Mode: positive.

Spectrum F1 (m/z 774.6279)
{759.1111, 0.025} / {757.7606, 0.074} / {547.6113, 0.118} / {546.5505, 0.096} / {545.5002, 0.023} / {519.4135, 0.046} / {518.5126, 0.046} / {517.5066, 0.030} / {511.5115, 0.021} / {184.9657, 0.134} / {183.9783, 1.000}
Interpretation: Best ion formula, uncertain: C44H87NO7P+. What was isolated is the M+2 isotope of that ion. Retention time: 69.4 min.

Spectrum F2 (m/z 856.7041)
{839.7904, 0.065} / {838.6915, 0.399} <C53H92NO6+ (loss of H2O)> / {834.3287, 0.035} / {826.0151, 0.041} / {814.0835, 0.046} / {801.2312, 0.044} / {790.8851, 0.056} / {770.9496, 0.037} / {716.4846, 0.067} / {688.5275, 0.029} / {659.3956, 0.046} / {604.8265, 0.034} / {587.6183, 0.056} / {573.3438, 0.111} / {546.5271, 0.038} / {544.7938, 0.042} / {504.5605, 0.030} / {488.4766, 0.053} / {464.6667, 0.029} / {312.2651, 0.073} / {185.0863, 0.041} / {184.0604, 1.000} <C8H10NO4+>
Interpretation: Best ion formula, uncertain: C53H94NO7+. Retention time: 73.0 min.

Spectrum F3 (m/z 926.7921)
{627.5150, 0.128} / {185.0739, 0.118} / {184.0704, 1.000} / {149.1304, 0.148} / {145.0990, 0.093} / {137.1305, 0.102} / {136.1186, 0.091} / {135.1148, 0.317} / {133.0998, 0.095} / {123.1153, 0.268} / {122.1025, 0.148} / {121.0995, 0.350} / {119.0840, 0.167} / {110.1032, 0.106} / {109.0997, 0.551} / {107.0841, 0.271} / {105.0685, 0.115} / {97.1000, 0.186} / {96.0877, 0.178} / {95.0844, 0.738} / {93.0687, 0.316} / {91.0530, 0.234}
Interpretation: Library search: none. Formula: undetermined. Retention time: 70.1 min.

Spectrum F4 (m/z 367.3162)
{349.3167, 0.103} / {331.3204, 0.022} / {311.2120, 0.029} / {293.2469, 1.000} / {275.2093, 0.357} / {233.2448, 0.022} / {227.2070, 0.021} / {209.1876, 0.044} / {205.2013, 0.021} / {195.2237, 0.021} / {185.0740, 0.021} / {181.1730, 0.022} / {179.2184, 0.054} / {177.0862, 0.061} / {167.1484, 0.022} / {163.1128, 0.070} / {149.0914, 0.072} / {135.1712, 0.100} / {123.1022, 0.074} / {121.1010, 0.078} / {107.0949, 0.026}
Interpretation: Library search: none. Formula: undetermined. By mass alone: 149.0914 C5H13N2O3+, 121.1010 C9H13+. Retention time: 65.4 min.

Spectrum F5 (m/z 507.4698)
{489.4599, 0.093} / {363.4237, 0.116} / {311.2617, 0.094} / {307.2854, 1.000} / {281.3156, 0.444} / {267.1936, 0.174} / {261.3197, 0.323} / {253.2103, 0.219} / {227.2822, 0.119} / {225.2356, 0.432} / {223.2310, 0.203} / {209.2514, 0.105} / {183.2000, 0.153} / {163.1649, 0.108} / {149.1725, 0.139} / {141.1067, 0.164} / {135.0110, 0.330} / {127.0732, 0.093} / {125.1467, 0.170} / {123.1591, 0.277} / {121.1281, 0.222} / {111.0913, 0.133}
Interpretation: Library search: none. Formula: undetermined. By mass alone: 111.0913 C6H11N2+. Retention time: 70.1 min.

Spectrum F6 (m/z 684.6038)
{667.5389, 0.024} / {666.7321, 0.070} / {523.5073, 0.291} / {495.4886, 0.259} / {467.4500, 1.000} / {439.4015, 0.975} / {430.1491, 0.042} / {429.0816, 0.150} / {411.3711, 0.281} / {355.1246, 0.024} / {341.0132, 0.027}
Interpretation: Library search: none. Formula candidates: C43H78N3O3+ (73% of fragment height). Retention time: 66.1 min.

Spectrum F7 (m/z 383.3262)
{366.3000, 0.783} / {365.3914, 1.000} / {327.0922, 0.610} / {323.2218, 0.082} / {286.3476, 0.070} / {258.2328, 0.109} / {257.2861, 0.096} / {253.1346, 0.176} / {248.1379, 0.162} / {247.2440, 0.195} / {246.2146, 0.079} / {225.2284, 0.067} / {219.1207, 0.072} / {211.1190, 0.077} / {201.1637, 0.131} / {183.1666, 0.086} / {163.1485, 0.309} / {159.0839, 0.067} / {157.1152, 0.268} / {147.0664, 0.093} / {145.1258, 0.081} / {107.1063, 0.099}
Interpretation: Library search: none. Formula: undetermined. Mass differences fit NH3 to 366.3000. By mass alone: 163.1485 C12H19+. Retention time: 68.2 min.

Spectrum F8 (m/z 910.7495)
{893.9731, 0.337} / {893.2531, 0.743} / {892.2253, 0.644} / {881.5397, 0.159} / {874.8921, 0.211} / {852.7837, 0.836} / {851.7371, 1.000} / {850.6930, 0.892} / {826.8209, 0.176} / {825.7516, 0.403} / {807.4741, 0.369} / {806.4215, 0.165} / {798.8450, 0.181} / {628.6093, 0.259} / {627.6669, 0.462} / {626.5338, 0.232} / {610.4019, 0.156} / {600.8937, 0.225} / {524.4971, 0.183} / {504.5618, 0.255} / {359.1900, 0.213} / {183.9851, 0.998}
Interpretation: Best ion formula, uncertain: C57H100NO7+. Retention time: 78.1 min.

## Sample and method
Source: Homo sapiens
Acquired on: LTQ Orbitrap Velos
Study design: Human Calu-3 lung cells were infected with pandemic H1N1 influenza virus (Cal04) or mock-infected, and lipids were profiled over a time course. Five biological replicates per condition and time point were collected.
Run details: extract: MPLEx chloroform/methanol, organic phase (lipids); time: 48 h; method: lipidomics LC-MS/MS, positive mode, C18 column, LTQ Orbitrap Velos; treatment: mock infection; material: cultured lung cells, lipid extract; strain: Calu-3
Data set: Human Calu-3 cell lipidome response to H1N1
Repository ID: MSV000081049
